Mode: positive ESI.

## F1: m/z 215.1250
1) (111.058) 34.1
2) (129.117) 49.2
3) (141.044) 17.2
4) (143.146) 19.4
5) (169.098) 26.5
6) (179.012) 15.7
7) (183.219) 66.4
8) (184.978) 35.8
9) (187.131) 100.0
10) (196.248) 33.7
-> Losses from the precursor: CO to 187.131. Eluted at 2.8 min.

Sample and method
Instrument: LTQ Velos ETD
Run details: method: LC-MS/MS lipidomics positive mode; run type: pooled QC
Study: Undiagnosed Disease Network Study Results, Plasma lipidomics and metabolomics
